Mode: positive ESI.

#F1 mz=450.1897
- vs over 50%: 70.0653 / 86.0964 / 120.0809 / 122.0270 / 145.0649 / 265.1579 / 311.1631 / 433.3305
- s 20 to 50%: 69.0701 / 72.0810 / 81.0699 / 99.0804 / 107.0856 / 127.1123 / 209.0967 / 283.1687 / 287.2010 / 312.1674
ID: By mass alone: 120.0809 C8H10N+, 107.0856 C8H11+, 86.0964 C5H12N+, 81.0699 C6H9+, 72.0810 C4H10N+, 70.0653 C4H8N+, 69.0701 C5H9+. Commonly read as 120.0809 (phenylalanine immonium), 86.0964 (leucine or isoleucine immonium), 70.0653 (proline immonium), though other structures fit. RT = 2.7 min

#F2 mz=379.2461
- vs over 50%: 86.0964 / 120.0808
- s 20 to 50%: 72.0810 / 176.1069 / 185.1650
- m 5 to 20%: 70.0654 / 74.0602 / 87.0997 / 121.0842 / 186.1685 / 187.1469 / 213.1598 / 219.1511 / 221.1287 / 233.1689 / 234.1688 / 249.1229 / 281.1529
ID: By mass alone: 120.0808 C8H10N+, 86.0964 C5H12N+, 74.0602 C3H8NO+, 72.0810 C4H10N+, 70.0654 C4H8N+. Commonly read as 120.0808 (phenylalanine immonium), 86.0964 (leucine or isoleucine immonium), though other structures fit. RT = 2.6 min

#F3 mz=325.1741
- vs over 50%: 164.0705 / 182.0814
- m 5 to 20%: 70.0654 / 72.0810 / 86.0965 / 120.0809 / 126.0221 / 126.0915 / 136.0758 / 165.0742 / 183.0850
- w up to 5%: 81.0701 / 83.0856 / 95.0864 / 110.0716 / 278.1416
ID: Best ion formula, uncertain: C16H25N2O5+. This spectrum alone may not be enough to confirm it. Confidence 0.59. RT = 2.7 min.
Peak assignments: 182.0814 C9H12NO3+ (loss of C7H13NO2) | 164.0705 C9H10NO2+ (loss of C7H15NO3) | 136.0758 C8H10NO+ (loss of C8H15NO4) | 126.0915 C7H12NO+ (loss of C9H13NO4) | 120.0809 C8H10N+ | 86.0965 C5H12N+ | 72.0810 C4H10N+ | 70.0654 C4H8N+

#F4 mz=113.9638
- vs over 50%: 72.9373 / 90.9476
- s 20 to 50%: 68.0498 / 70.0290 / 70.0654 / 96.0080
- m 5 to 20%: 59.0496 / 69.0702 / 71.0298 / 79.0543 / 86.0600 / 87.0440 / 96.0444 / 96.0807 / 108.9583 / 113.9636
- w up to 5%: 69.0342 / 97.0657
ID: Reads as iron adduct ion (FeC2H4NO+). Confidence 0.97. RT = 2.6 min

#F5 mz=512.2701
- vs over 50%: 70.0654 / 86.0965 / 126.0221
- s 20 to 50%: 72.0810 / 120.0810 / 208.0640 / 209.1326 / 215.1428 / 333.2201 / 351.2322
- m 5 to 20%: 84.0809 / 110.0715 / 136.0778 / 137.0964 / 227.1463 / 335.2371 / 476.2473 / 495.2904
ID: Best ion formula, uncertain: C26H42NO7S+. A better scan would help confirm this. Confidence 0.84. RT = 2.7 min.
Peak assignments: 476.2473 C26H38NO5S+ (loss of 2 H2O) | 351.2322 C24H31O2+ (loss of C2H11NO5S) | 335.2371 C24H31O+ (loss of C2H11NO6S) | 333.2201 C24H29O+ (loss of C2H13NO6S) | 227.1463 C13H23OS+ | 215.1428 C15H19O+ | 209.1326 C16H17+ | 208.0640 C7H14NO4S+ | 137.0964 C9H13O+ | 136.0778 C5H14NOS+ | 126.0221 C2H8NO3S+ | 120.0810 C8H10N+ | 86.0965 C5H12N+ | 84.0809 C5H10N+ | 72.0810 C4H10N+ | 70.0654 C4H8N+

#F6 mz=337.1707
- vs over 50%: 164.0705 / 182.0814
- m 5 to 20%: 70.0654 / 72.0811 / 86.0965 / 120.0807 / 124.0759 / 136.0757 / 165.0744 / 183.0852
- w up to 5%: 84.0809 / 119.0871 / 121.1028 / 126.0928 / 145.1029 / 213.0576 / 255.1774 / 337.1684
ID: By mass alone: 120.0807 C8H10N+, 86.0965 C5H12N+, 72.0811 C4H10N+, 70.0654 C4H8N+. Commonly read as 86.0965 (leucine or isoleucine immonium), though other structures fit. RT = 2.7 min

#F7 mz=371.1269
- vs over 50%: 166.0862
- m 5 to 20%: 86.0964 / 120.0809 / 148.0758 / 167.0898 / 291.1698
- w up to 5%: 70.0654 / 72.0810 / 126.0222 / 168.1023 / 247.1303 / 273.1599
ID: Formula candidates: C16H23N2O6S+, score 0.12. By mass alone: 120.0809 C8H10N+, 86.0964 C5H12N+. RT = 2.7 min

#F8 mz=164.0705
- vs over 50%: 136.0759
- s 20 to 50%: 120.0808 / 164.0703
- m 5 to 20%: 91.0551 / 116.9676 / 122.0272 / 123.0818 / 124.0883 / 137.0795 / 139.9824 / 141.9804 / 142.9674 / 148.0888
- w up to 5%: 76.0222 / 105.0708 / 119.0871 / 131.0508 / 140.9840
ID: Tentatively Tyrosine, NC(Cc1ccc(O)cc1)C(=O)O or a related isomer (C9H11NO3, [M+H-H2O]+). Confidence 0.56. RT = 2.7 min.
Candidates for C9H11NO3 [M+H-H2O]+, with the chance of each: Tyrosine, NC(Cc1ccc(O)cc1)C(=O)O (0.07) | 3-Hydroxyphenylalanine, NC(Cc1cccc(O)c1)C(=O)O (0.03) | something else (0.90)
Peak assignments: 164.0703 C9H10NO2+ precursor | 136.0759 C8H10NO+ (loss of CO) | 120.0808 C8H10N+ (loss of CO2) | 105.0708 C8H9+ (loss of CHNO2) | 91.0551 C7H7+ (loss of C2H3NO2)

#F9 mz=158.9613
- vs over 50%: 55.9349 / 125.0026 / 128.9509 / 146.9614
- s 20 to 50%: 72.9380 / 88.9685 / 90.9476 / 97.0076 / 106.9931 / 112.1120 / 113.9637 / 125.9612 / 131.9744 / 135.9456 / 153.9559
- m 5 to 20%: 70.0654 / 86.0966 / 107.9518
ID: Reads as inorganic or metal-containing ion. Confidence 0.80. RT = 2.7 min

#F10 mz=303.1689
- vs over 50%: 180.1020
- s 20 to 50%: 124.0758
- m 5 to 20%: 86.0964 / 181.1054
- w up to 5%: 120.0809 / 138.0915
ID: Best ion formula, uncertain: C17H23N2O3+. Confidence 0.53. RT = 2.7 min.
Peak assignments: 180.1020 C10H14NO2+ (loss of C7H9NO) | 124.0758 C7H10NO+ (loss of C10H13NO2) | 120.0809 C8H10N+ (loss of C9H13NO3) | 86.0964 C5H12N+

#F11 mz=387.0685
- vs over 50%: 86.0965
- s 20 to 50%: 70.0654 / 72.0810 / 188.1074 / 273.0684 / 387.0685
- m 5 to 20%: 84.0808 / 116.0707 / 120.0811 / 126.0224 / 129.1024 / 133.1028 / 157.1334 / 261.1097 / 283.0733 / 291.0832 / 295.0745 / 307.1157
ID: Formula candidates: C15H19N2O6S2+, score 0.13. By mass alone: 120.0811 C8H10N+, 116.0707 C5H10NO2+, 86.0965 C5H12N+, 84.0808 C5H10N+, 72.0810 C4H10N+, 70.0654 C4H8N+. Commonly read as 120.0811 (phenylalanine immonium), 86.0965 (leucine or isoleucine immonium), 70.0654 (proline immonium), though other structures fit. RT = 2.6 min

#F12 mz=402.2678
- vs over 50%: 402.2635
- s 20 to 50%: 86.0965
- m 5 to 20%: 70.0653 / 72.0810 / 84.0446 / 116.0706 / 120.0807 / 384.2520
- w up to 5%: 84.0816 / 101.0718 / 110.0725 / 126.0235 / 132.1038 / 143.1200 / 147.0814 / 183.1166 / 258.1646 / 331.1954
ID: By mass alone: 120.0807 C8H10N+, 116.0706 C5H10NO2+, 101.0718 C4H9N2O+, 86.0965 C5H12N+, 84.0816 C5H10N+, 84.0446 C4H6NO+, 72.0810 C4H10N+, 70.0653 C4H8N+. Commonly read as 120.0807 (phenylalanine immonium), 86.0965 (leucine or isoleucine immonium), 84.0446 (glutamate or glutamine fragment), though other structures fit. RT = 2.7 min

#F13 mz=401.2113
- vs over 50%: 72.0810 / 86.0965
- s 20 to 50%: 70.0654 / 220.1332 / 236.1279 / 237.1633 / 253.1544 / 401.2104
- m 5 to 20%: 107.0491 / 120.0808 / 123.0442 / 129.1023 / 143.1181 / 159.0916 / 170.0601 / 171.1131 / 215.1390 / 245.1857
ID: By mass alone: 120.0808 C8H10N+, 86.0965 C5H12N+, 72.0810 C4H10N+, 70.0654 C4H8N+. Commonly read as 86.0965 (leucine or isoleucine immonium), 70.0654 (proline immonium), though other structures fit. RT = 2.6 min

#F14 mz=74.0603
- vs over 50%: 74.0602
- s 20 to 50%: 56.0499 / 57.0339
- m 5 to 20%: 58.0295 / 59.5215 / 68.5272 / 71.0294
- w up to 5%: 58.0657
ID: Ion C3H8NO+, likely [M+H]+ of C3H7NO; structure open. Confidence 0.93. RT = 2.7 min.
Candidates for C3H7NO [M+H]+, with the chance of each: Aminoacetone, CC(=O)CN (0.42) | Acetone oxime, CC(C)=NO (0.06) | N-Methylacetamide, CNC(C)=O (0.03) | 3-Aminopropanal, NCCC=O (0.03) | something else (0.46)
Peak assignments: 74.0602 C3H8NO+ precursor | 58.0295 C2H4NO+ (loss of CH4) | 57.0339 C3H5O+ (loss of NH3) | 56.0499 C3H6N+ (loss of H2O)

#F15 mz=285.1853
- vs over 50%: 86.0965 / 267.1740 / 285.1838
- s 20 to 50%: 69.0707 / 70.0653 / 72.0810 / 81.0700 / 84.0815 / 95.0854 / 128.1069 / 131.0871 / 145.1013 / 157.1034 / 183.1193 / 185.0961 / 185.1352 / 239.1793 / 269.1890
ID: Mass differences fit H2O to 267.1740, CH2O2 to 239.1793. By mass alone: 145.1013 C11H13+, 95.0854 C7H11+, 86.0965 C5H12N+, 84.0815 C5H10N+, 81.0700 C6H9+, 72.0810 C4H10N+, 70.0653 C4H8N+, 69.0707 C5H9+. Commonly read as 86.0965 (leucine or isoleucine immonium), 84.0815 (lysine or pipecolate immonium), 70.0653 (proline immonium), though other structures fit. RT = 2.6 min

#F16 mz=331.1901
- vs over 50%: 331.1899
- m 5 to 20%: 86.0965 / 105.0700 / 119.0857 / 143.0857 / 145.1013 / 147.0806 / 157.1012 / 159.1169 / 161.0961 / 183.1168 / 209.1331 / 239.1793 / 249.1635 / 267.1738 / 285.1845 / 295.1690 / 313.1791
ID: Mass differences fit H2O to 313.1791, 2 H2O to 295.1690, CH2O2 to 285.1845, CH2O2 + H2O to 267.1738. By mass alone: 159.1169 C12H15+, 157.1012 C12H13+, 145.1013 C11H13+, 143.0857 C11H11+, 119.0857 C9H11+, 105.0700 C8H9+, 86.0965 C5H12N+. Commonly read as 86.0965 (leucine or isoleucine immonium), though other structures fit. RT = 2.6 min

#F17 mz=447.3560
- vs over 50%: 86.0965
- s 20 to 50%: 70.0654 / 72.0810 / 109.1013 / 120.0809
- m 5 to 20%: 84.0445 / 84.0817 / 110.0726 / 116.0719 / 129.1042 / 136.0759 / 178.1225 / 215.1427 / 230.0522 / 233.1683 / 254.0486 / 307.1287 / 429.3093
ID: Formula candidates: C27H47N2O3+, score 0.14. By mass alone: 120.0809 C8H10N+, 116.0719 C5H10NO2+, 109.1013 C8H13+, 86.0965 C5H12N+, 84.0817 C5H10N+, 84.0445 C4H6NO+, 72.0810 C4H10N+, 70.0654 C4H8N+. Commonly read as 120.0809 (phenylalanine immonium), 86.0965 (leucine or isoleucine immonium), 70.0654 (proline immonium), though other structures fit. RT = 2.6 min

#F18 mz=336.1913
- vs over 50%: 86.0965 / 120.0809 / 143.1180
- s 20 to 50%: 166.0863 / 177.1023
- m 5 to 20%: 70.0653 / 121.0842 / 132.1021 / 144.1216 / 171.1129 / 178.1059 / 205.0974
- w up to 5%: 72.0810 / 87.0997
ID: Tentatively Gly-Leu-Phe, CC(C)CC(NC(=O)CN)C(=O)NC(Cc1ccccc1)C(=O)O or a related isomer (C17H25N3O4, [M+H]+). Likely class: Carboxylic acids and derivatives. Confidence 0.52. RT = 2.6 min.
Candidates for C17H25N3O4 [M+H]+, with the chance of each: Gly-Leu-Phe, CC(C)CC(NC(=O)CN)C(=O)NC(Cc1ccccc1)C(=O)O (0.29) | Gly-Phe-Leu, CC(C)CC(NC(=O)C(Cc1ccccc1)NC(=O)CN)C(=O)O (0.05) | Gly-Phe-Ile, CCC(C)C(NC(=O)C(Cc1ccccc1)NC(=O)CN)C(=O)O (0.05) | Gly-Ile-Phe, CCC(C)C(NC(=O)CN)C(=O)NC(Cc1ccccc1)C(=O)O (0.05) | something else (0.56)
Peak assignments: 205.0974 C11H13N2O2+ (loss of C6H13NO2) | 177.1023 C10H13N2O+ (loss of C7H13NO3) | 171.1129 C8H15N2O2+ (loss of C9H11NO2) | 166.0863 C9H12NO2+ (loss of C8H14N2O2) | 143.1180 C7H15N2O+ (loss of C10H11NO3) | 132.1021 C6H14NO2+ | 120.0809 C8H10N+ | 86.0965 C5H12N+ | 70.0653 C4H8N+

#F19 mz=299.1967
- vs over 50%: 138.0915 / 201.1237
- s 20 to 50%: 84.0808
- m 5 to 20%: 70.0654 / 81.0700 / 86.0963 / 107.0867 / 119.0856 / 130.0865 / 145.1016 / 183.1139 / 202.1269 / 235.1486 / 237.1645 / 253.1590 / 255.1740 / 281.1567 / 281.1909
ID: Best ion formula, uncertain: C15H27N2O4+. Confidence 0.50. RT = 2.8 min.
Peak assignments: 201.1237 C9H17N2O3+ (loss of C6H10O) | 183.1139 C9H15N2O2+ (loss of C6H12O2) | 145.1016 C11H13+ (loss of C4H14N2O4) | 138.0915 C8H12NO+ (loss of C7H15NO3) | 130.0865 C6H12NO2+ (loss of C9H15NO2) | 119.0856 C9H11+ (loss of C6H16N2O4) | 107.0867 C8H11+ (loss of C7H16N2O4) | 86.0963 C5H12N+ | 84.0808 C5H10N+ | 81.0700 C6H9+ | 70.0654 C4H8N+

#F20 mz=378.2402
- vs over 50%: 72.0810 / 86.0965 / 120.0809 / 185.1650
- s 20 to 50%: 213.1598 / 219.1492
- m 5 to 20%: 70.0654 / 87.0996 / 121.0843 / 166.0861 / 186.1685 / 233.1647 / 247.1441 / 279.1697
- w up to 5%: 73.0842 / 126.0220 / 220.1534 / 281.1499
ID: Tentatively Val-Ile-Phe, CCC(C)C(NC(=O)C(N)C(C)C)C(=O)NC(Cc1ccccc1)C(=O)O or a related isomer (C20H31N3O4, [M+H]+). Likely class: Polypeptides. Confidence 0.52. RT = 2.7 min.
Candidates for C20H31N3O4 [M+H]+, with the chance of each: Val-Leu-Phe, CC(C)CC(NC(=O)C(N)C(C)C)C(=O)NC(Cc1ccccc1)C(=O)O (0.19) | Val-Ile-Phe, CCC(C)C(NC(=O)C(N)C(C)C)C(=O)NC(Cc1ccccc1)C(=O)O (0.08) | something else (0.73)
Peak assignments: 281.1499 C14H21N2O4+ (loss of C6H11N) | 279.1697 C15H23N2O3+ (loss of C5H9NO) | 247.1441 C14H19N2O2+ (loss of C6H13NO2) | 233.1647 C14H21N2O+ (loss of C6H11NO3) | 219.1492 C13H19N2O+ (loss of C7H13NO3) | 213.1598 C11H21N2O2+ (loss of C9H11NO2) | 185.1650 C10H21N2O+ (loss of C10H11NO3) | 166.0861 C9H12NO2+ | 120.0809 C8H10N+ | 86.0965 C5H12N+ | 72.0810 C4H10N+ | 70.0654 C4H8N+

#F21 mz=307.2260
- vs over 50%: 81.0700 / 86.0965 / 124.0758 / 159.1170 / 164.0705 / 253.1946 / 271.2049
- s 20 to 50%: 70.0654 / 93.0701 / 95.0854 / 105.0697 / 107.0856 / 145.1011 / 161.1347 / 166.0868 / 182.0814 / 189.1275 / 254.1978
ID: Mass differences fit 2 H2O to 271.2049, 3 H2O to 253.1946. By mass alone: 159.1170 C12H15+, 145.1011 C11H13+, 107.0856 C8H11+, 105.0697 C8H9+, 95.0854 C7H11+, 93.0701 C7H9+, 86.0965 C5H12N+, 81.0700 C6H9+, 70.0654 C4H8N+. Commonly read as 86.0965 (leucine or isoleucine immonium), 70.0654 (proline immonium), though other structures fit. RT = 2.7 min

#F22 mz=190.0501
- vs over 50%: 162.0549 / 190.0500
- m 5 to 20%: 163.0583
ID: [M+H]+ of C10H7NO3, probably Kynurenic acid, O=C(O)c1cc(=O)c2ccccc2[nH]1. Likely class: Quinolines and derivatives. Confidence 0.79. RT = 2.7 min.
Candidates for C10H7NO3 [M+H]+, with the chance of each: Kynurenic acid, O=C(O)c1cc(=O)c2ccccc2[nH]1 (0.79) | 8-hydroxy-2-quinolinecarboxylic acid, O=C(O)c1ccc2cccc(O)c2n1 (0.05) | something else (0.16)
Peak assignments: 190.0500 C10H8NO3+ precursor | 162.0549 C9H8NO2+ (loss of CO)

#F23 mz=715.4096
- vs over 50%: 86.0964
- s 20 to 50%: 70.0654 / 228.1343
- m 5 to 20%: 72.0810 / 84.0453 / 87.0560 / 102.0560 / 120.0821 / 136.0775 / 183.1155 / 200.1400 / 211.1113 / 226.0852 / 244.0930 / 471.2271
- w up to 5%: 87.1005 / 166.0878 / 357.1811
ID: By mass alone: 120.0821 C8H10N+, 102.0560 C4H8NO2+, 87.0560 C3H7N2O+, 86.0964 C5H12N+, 84.0453 C4H6NO+, 72.0810 C4H10N+, 70.0654 C4H8N+. Commonly read as 86.0964 (leucine or isoleucine immonium), 70.0654 (proline immonium), though other structures fit. RT = 2.6 min

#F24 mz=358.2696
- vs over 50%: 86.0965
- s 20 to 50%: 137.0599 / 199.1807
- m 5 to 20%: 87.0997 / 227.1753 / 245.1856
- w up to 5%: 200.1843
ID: Ion C18H36N3O4+, likely [M+H]+ of C18H35N3O4; structure open. Confidence 0.97. RT = 2.7 min.
Candidates for C18H35N3O4 [M+H]+, with the chance of each: Leu-leu-leu, CC(C)CC(N)C(=O)NC(CC(C)C)C(=O)NC(CC(C)C)C(=O)O (0.15) | Ile-Ile-Ile, CCC(C)C(N)C(=O)NC(C(=O)NC(C(=O)O)C(C)CC)C(C)CC (0.04) | something else (0.81)
Peak assignments: 245.1856 C12H25N2O3+ (loss of C6H11NO) | 227.1753 C12H23N2O2+ (loss of C6H13NO2) | 199.1807 C11H23N2O+ (loss of C7H13NO3) | 137.0599 C8H9O2+ | 86.0965 C5H12N+

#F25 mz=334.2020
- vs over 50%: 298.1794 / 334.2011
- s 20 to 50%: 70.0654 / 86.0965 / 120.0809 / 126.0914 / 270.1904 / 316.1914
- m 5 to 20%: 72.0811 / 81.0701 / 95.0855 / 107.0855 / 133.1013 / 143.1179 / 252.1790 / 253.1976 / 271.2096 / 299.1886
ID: Best ion formula, uncertain: C19H28NO4+. A better scan would help confirm this. Confidence 0.78. RT = 2.7 min.
Peak assignments: 334.2011 C19H28NO4+ precursor | 316.1914 C19H26NO3+ (loss of H2O) | 298.1794 C19H24NO2+ (loss of 2 H2O) | 133.1013 C10H13+ | 126.0914 C7H12NO+ | 120.0809 C8H10N+ | 107.0855 C8H11+ | 95.0855 C7H11+ | 86.0965 C5H12N+ | 81.0701 C6H9+ | 72.0811 C4H10N+ | 70.0654 C4H8N+

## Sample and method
Organism: Mus musculus
Instrument: Q-Exactive
Preparation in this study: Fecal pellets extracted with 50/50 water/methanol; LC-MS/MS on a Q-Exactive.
Sample: genotype: LDLR knockout; cage: 2; dose: 8 weeks; setting: In chamber; time: collection 14; medium: high-fat diet; extract: 50/50 water/methanol; latitude and longitude as deposited: 32.84 N, 117.26 W; material: feces; treatment: intermittent hypoxia (IHH)
Data set: Mouse Fecal Metabolites
Tags: Mouse, Fecal, Feces
